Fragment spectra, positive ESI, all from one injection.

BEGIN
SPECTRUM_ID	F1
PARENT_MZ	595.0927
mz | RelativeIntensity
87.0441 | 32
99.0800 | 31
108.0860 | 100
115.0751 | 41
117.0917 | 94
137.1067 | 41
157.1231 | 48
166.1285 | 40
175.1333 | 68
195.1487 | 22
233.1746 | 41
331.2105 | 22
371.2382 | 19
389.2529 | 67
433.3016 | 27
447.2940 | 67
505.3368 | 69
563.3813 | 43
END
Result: By mass alone: 157.1231 C9H17O2+, 137.1067 C8H13N2+, 117.0917 C6H13O2+, 87.0441 C4H7O2+. RT = 11.0 min

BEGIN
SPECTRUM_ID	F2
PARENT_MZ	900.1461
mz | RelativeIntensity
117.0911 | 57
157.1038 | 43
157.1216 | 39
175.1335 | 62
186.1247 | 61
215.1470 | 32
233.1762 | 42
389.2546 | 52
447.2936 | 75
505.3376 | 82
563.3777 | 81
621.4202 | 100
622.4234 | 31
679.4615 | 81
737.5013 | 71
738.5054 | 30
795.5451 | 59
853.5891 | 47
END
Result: By mass alone: 117.0911 C6H13O2+. RT = 11.0 min

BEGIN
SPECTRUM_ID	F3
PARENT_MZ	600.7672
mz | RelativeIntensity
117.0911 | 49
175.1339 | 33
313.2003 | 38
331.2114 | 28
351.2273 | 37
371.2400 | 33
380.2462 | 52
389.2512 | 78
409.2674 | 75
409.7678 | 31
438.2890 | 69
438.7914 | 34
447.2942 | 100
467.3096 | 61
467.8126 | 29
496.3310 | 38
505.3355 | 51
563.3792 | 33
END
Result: By mass alone: 117.0911 C6H13O2+. RT = 11.0 min

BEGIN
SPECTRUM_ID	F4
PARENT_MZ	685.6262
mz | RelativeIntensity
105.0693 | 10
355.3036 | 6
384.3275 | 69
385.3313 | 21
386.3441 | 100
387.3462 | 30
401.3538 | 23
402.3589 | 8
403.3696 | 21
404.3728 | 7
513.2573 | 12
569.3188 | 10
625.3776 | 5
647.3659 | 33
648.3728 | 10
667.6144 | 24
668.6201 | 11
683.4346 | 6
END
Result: Mass differences fit H2O to 667.6144. By mass alone: 105.0693 C8H9+. RT = 11.1 min

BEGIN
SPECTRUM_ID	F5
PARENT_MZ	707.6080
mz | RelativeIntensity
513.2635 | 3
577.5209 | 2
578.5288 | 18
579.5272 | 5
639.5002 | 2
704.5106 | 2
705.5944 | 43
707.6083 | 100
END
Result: Tentative formulas, best first: C46H79N2O3+ (76% of fragment height). RT = 11.1 min

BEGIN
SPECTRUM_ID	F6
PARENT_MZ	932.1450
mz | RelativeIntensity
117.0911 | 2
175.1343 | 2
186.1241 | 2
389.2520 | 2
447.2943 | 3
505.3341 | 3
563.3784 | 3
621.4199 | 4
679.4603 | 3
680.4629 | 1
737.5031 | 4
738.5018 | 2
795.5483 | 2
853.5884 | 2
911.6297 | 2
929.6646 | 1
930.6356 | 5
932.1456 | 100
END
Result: By mass alone: 117.0911 C6H13O2+. RT = 11.2 min

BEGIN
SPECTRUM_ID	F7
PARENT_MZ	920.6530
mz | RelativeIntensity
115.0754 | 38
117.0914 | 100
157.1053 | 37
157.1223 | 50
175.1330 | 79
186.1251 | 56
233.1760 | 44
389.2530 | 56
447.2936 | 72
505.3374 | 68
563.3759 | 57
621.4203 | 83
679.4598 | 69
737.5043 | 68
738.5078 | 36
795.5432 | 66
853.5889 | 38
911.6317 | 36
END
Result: By mass alone: 157.1223 C9H17O2+, 117.0914 C6H13O2+, 115.0754 C6H11O2+. RT = 11.2 min

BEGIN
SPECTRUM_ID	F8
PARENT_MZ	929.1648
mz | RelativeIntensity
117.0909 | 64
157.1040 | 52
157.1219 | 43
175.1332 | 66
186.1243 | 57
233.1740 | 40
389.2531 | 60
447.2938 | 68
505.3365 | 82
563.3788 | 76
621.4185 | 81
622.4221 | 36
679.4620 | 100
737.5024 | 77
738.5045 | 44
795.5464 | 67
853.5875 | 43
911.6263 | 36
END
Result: No annotation. RT = 11.2 min

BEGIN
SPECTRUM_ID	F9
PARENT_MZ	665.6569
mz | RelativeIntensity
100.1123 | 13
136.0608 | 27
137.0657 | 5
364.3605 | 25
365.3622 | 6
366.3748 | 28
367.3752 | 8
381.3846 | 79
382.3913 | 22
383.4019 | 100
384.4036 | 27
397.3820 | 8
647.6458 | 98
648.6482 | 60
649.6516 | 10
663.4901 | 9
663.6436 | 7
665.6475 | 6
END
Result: Mass differences fit H2O to 647.6458. By mass alone: 100.1123 C6H14N+. RT = 11.3 min

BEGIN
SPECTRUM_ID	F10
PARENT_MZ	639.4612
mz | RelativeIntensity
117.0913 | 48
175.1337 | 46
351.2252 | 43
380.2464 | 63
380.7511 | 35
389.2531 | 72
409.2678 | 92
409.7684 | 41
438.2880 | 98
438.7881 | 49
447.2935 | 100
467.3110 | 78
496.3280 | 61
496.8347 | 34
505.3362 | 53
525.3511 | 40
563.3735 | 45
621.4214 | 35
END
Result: By mass alone: 117.0913 C6H13O2+. RT = 11.4 min

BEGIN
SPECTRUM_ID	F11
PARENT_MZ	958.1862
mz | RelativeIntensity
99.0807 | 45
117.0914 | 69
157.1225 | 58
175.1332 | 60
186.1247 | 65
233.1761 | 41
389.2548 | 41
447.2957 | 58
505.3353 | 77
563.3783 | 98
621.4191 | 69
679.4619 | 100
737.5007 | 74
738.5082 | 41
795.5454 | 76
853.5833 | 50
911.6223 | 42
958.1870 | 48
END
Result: By mass alone: 157.1225 C9H17O2+, 117.0914 C6H13O2+, 99.0807 C6H11O+. RT = 11.4 min

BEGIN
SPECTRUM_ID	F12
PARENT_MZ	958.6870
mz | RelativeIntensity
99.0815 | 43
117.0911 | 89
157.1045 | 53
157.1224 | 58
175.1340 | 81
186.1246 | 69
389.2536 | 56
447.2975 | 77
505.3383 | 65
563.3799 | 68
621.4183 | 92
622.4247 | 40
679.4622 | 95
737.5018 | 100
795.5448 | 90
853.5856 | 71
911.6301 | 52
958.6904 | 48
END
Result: By mass alone: 157.1224 C9H17O2+, 117.0911 C6H13O2+. RT = 11.4 min

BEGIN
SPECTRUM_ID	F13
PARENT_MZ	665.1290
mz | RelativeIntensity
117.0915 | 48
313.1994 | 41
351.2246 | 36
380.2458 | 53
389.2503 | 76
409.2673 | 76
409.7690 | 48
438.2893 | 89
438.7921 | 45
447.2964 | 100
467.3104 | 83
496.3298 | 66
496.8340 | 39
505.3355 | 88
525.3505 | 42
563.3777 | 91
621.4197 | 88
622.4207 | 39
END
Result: By mass alone: 117.0915 C6H13O2+. RT = 11.6 min

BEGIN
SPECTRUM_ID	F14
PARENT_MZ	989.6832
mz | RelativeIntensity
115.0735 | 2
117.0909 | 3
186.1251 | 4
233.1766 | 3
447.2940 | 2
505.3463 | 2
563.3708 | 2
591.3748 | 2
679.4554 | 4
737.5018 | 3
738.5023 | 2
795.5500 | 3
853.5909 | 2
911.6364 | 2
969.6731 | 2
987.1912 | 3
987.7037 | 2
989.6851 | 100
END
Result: Mass differences fit HF to 969.6731, C6H6 to 911.6364. RT = 11.6 min

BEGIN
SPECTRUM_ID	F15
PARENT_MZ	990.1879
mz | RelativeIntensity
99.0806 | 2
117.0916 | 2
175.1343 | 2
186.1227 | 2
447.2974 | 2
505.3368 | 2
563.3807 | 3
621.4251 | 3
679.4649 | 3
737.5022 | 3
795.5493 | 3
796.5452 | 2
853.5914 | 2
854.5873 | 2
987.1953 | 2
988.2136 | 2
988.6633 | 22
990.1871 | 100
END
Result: By mass alone: 117.0916 C6H13O2+, 99.0806 C6H11O+. RT = 11.7 min

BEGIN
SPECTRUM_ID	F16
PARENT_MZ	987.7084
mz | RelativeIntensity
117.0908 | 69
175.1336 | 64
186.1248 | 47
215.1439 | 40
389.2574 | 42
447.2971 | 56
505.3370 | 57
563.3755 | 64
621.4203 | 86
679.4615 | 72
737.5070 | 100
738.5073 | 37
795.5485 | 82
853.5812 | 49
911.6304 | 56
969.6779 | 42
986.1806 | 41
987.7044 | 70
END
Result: No confident match or formula. RT = 11.7 min

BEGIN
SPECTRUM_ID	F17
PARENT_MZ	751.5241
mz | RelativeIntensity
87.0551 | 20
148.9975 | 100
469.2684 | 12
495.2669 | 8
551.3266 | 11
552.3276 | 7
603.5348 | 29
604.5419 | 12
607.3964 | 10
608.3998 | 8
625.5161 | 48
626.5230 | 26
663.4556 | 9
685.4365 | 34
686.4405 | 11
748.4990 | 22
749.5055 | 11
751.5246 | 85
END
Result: Ion C41H77NaO8P+, likely [M+Na]+ of C41H77O8P; structure open. Likely class: Glycerophospholipids. Confidence 0.91. RT = 11.8 min.
Ranked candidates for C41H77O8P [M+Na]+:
CCCCCCCCC=CCCCCCCCC(=O)OCC(COP(=O)(O)OCC)OC(=O)CCCCCCCC=CCCCCCCCC, p=0.30
CCCCCCCCC=CCCCCCCCC(=O)OCC(COP(=O)(OC)OC)OC(=O)CCCCCCCC=CCCCCCCCC, p=0.07
not listed, p=0.63
Fragment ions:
751.5246 = C41H77NaO8P+ (precursor)
626.5230 = C39H71NaO4+•
148.9975 = C2H7NaO4P+

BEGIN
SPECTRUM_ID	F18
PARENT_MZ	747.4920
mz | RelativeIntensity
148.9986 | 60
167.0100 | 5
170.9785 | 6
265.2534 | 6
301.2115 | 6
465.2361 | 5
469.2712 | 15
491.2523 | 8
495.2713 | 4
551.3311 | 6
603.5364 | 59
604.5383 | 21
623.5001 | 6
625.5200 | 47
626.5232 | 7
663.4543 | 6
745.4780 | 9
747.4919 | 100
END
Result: Tentative composition C41H73NaO8P+. Another ion of the same compound would help confirm this. RT = 11.9 min

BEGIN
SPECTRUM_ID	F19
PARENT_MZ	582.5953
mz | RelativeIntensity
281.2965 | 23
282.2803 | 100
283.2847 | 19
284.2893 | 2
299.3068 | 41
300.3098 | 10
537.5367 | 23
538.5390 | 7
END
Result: [M+NH4]+ of C36H72N2O2; probably N-[2-(hexadecanoylamino)ethyl]octadecanamide, CCCCCCCCCCCCCCCCCC(=O)NCCNC(=O)CCCCCCCCCCCCCCC or a near isomer. Confidence 0.71. RT = 12.0 min.
Ranked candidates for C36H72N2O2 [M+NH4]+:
N-[2-(hexadecanoylamino)ethyl]octadecanamide, CCCCCCCCCCCCCCCCCC(=O)NCCNC(=O)CCCCCCCCCCCCCCC, p=0.71
not listed, p=0.29
Fragment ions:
537.5367 = C34H69N2O2+ loss of C2H7N
299.3068 = C18H39N2O+
282.2803 = C18H36NO+

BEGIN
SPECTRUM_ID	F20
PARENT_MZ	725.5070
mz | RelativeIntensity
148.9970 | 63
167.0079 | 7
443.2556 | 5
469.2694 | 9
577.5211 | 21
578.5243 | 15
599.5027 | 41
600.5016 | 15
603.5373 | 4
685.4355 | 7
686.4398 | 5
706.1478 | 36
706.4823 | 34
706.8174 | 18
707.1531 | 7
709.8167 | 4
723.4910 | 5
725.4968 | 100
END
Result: Ion C39H75NaO8P+, likely [M+Na]+ of C39H75O8P; structure open. Likely class: Glycerophospholipids. Confidence 0.93. RT = 12.4 min.
Ranked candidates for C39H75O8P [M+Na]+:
1-palmitoyl-2-oleoyl-glycero-3-phosphoethanol, CCCCCCCCC=CCCCCCCCC(=O)OC(COC(=O)CCCCCCCCCCCCCCC)COP(=O)(O)OCC, p=0.17
CCCCCCCCC=CCCCCCCCC(=O)OCC(COP(=O)(O)OCC)OC(=O)CCCCCCCCCCCCCCC, p=0.06
not listed, p=0.77
Fragment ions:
599.5027 = C37H68NaO4+ loss of C2H7O4P
577.5211 = C37H69O4+ loss of C2H6NaO4P
469.2694 = C23H43NaO6P+
443.2556 = C23H40O6P+
167.0079 = C2H9NaO5P+
148.9970 = C2H7NaO4P+

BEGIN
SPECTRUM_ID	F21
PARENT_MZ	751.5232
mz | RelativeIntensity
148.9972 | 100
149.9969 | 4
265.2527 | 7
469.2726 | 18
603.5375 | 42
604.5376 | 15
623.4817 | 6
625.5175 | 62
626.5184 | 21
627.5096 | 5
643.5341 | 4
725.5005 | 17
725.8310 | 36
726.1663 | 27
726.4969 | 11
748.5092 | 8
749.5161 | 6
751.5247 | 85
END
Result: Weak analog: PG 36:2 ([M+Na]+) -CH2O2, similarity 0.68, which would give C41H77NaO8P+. RT = 12.8 min

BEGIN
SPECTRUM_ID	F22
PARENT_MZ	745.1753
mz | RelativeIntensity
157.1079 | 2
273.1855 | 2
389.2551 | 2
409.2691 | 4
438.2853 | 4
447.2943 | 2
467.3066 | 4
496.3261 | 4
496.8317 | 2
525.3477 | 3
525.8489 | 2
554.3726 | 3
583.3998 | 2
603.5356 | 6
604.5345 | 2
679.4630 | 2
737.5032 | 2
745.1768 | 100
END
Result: By mass alone: 157.1079 C6H13N4O+. RT = 13.1 min

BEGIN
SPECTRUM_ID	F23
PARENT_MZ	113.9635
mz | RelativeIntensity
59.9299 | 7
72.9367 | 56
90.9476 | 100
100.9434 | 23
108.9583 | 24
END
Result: Likely inorganic or metal-containing ion. Confidence 0.80. RT = 13.3 min

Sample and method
MS platform: maXis
Run type: blank
Method: C18 RP-UHPLC positive maXis
Data set: GFOP - Food - Plate16 fruit/veg
